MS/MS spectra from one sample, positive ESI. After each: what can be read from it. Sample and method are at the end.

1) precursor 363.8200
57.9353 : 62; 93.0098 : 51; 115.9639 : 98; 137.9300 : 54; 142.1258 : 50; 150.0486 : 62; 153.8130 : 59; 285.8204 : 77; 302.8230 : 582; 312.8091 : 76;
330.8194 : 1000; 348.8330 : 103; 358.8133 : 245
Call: Reads as inorganic or metal-containing ion. (p = 0.80). Eluted at 6.0 min.

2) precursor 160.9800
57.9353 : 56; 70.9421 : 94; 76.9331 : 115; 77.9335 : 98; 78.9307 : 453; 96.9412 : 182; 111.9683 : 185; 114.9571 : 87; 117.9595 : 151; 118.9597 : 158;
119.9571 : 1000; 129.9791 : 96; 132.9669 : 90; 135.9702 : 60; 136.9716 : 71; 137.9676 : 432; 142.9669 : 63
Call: Reads as inorganic or metal-containing ion. (p = 0.80). Eluted at 6.0 min.

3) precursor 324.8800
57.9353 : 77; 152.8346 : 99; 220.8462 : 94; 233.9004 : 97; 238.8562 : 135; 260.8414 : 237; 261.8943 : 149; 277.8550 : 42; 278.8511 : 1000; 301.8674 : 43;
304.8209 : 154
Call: Reads as inorganic or metal-containing ion. (p = 0.80). Eluted at 6.0 min.

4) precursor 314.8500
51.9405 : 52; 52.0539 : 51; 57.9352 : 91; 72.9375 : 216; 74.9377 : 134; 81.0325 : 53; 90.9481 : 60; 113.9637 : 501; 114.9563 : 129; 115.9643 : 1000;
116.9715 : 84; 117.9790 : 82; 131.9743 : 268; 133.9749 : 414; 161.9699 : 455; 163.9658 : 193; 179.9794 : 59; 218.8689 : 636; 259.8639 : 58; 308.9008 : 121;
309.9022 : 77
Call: Reads as inorganic or metal-containing ion. (p = 0.65). Eluted at 6.0 min.

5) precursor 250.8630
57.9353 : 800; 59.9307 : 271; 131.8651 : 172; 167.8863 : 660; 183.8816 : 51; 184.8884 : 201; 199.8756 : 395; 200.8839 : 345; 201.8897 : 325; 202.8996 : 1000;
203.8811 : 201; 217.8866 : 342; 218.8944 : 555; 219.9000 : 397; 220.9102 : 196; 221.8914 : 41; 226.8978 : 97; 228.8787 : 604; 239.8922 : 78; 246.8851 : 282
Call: Reads as inorganic or metal-containing ion. (p = 0.80). Eluted at 6.0 min.

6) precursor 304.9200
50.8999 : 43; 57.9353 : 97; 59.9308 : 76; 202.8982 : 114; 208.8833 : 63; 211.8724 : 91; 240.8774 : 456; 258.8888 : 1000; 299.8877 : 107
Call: Reads as inorganic or metal-containing ion. (p = 0.80). Eluted at 6.0 min.

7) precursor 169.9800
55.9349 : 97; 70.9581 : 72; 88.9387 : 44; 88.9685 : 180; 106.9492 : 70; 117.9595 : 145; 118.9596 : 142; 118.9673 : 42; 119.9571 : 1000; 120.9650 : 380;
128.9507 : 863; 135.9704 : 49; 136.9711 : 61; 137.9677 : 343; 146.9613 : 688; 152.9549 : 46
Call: Reads as inorganic or metal-containing ion. (p = 0.80). Eluted at 6.0 min.

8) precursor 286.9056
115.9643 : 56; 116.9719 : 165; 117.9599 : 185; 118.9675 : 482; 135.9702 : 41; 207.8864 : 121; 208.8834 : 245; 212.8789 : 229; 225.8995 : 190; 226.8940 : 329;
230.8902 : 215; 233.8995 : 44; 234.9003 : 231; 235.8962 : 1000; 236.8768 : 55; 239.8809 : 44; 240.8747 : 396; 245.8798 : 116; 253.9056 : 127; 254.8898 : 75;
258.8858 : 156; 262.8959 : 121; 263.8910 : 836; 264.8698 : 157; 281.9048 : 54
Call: Reads as inorganic or metal-containing ion. (p = 0.80). Eluted at 6.0 min.

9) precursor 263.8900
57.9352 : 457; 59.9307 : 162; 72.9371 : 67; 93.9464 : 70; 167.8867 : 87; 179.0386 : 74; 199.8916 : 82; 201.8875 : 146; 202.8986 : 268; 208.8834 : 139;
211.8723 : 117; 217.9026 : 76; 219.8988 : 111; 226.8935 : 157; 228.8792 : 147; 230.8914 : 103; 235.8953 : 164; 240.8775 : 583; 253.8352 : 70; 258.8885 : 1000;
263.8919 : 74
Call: Reads as inorganic or metal-containing ion. (p = 0.80). Eluted at 6.0 min.

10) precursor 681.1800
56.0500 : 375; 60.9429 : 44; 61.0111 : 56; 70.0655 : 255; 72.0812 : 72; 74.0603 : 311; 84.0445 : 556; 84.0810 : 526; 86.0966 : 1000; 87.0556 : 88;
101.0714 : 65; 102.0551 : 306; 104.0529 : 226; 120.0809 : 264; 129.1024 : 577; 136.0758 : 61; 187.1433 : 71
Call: Small ions: 136.0758 C8H10NO+, 129.1024 C6H13N2O+, 120.0809 C8H10N+, 102.0551 C4H8NO2+, 101.0714 C4H9N2O+, 87.0556 C3H7N2O+, 86.0966 C5H12N+, 84.0810 C5H10N+, 84.0445 C4H6NO+, 74.0603 C3H8NO+, 72.0812 C4H10N+, 70.0655 C4H8N+, 56.0500 C3H6N+. Commonly read as 120.0809 (phenylalanine immonium), 86.0966 (leucine or isoleucine immonium), 84.0810 (lysine or pipecolate immonium), though other structures fit. No confident formula. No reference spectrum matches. Eluted at 6.2 min.

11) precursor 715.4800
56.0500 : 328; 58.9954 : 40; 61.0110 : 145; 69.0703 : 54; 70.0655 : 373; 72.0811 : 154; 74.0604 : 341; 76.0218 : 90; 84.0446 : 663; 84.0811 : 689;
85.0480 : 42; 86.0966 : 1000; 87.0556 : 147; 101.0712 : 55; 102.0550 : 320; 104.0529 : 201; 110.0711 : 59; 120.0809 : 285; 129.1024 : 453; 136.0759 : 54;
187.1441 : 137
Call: Small ions: 136.0759 C8H10NO+, 129.1024 C6H13N2O+, 120.0809 C8H10N+, 110.0711 C5H8N3+, 102.0550 C4H8NO2+, 101.0712 C4H9N2O+, 87.0556 C3H7N2O+, 86.0966 C5H12N+, 84.0811 C5H10N+, 84.0446 C4H6NO+, 74.0604 C3H8NO+, 72.0811 C4H10N+, 70.0655 C4H8N+, 69.0703 C5H9+, 56.0500 C3H6N+. Commonly read as 120.0809 (phenylalanine immonium), 86.0966 (leucine or isoleucine immonium), 84.0811 (lysine or pipecolate immonium), though other structures fit. No confident formula. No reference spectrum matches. Eluted at 6.3 min.

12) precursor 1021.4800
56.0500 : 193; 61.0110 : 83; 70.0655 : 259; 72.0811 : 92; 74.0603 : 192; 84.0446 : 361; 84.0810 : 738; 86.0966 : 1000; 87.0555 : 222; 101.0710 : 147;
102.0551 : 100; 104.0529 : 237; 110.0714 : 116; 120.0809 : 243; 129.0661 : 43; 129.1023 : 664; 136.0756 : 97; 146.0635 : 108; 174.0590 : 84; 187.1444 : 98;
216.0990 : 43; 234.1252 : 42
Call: Small ions: 129.1023 C6H13N2O+, 120.0809 C8H10N+, 110.0714 C5H8N3+, 102.0551 C4H8NO2+, 101.0710 C4H9N2O+, 87.0555 C3H7N2O+, 86.0966 C5H12N+, 84.0810 C5H10N+, 84.0446 C4H6NO+, 74.0603 C3H8NO+, 72.0811 C4H10N+, 70.0655 C4H8N+, 56.0500 C3H6N+. Commonly read as 120.0809 (phenylalanine immonium), 86.0966 (leucine or isoleucine immonium), 84.0810 (lysine or pipecolate immonium), though other structures fit. No confident formula. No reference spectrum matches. Eluted at 6.4 min.

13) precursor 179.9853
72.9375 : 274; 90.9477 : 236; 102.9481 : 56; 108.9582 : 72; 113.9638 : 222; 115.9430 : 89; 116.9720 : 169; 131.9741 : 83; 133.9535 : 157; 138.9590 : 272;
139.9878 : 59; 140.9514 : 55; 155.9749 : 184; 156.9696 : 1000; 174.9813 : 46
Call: Likely iron adduct ion: FeC5H6N3O+. (p = 0.94). Eluted at 6.4 min.

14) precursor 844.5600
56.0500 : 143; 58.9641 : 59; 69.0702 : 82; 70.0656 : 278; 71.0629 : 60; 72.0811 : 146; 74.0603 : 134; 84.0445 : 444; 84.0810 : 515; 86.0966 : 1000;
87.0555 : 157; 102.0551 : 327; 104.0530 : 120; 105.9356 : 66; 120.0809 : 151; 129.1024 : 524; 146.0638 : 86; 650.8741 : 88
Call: Small ions: 129.1024 C6H13N2O+, 120.0809 C8H10N+, 102.0551 C4H8NO2+, 87.0555 C3H7N2O+, 86.0966 C5H12N+, 84.0810 C5H10N+, 84.0445 C4H6NO+, 74.0603 C3H8NO+, 72.0811 C4H10N+, 70.0656 C4H8N+, 69.0702 C5H9+, 56.0500 C3H6N+. Commonly read as 120.0809 (phenylalanine immonium), 86.0966 (leucine or isoleucine immonium), 84.0810 (lysine or pipecolate immonium), though other structures fit. No confident formula. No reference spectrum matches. Eluted at 6.4 min.

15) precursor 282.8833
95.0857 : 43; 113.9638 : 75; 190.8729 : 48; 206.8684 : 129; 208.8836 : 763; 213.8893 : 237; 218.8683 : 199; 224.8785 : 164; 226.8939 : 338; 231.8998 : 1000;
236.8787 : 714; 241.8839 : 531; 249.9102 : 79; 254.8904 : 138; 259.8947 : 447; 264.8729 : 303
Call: Reads as inorganic or metal-containing ion. (p = 0.80). Eluted at 6.4 min.

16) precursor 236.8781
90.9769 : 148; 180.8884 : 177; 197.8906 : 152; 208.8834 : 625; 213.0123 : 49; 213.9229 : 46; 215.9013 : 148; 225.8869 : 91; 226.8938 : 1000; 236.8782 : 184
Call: Reads as inorganic or metal-containing ion. (p = 0.80). Eluted at 6.4 min.

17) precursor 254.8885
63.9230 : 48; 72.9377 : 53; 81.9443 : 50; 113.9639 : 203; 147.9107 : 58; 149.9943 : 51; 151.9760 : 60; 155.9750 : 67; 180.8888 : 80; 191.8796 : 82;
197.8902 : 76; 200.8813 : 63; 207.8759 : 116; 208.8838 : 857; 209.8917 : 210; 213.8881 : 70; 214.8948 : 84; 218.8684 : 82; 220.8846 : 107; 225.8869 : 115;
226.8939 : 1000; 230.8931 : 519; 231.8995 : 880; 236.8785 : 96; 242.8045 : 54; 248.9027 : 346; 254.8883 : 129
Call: Reads as inorganic or metal-containing ion. (p = 0.80). Eluted at 6.5 min.

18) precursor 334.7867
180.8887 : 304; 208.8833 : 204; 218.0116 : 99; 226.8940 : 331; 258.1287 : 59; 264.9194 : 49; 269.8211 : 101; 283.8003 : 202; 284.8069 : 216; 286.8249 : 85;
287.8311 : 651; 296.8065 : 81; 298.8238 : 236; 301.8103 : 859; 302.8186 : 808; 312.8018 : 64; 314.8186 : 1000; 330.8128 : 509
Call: Reads as inorganic or metal-containing ion. (p = 0.80). Eluted at 6.5 min.

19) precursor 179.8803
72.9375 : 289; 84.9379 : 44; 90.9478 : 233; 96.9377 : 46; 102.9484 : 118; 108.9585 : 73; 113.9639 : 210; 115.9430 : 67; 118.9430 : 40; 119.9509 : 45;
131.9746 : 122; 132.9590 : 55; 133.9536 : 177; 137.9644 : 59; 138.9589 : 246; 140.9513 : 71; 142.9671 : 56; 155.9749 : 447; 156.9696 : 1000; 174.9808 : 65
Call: Reads as inorganic or metal-containing ion. (p = 0.80). Eluted at 6.5 min.

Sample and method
Mass spectrometer: Q Exactive
Run type: blank
Method: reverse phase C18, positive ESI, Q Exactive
Title: ABX 3D Mouse Plates 1-16
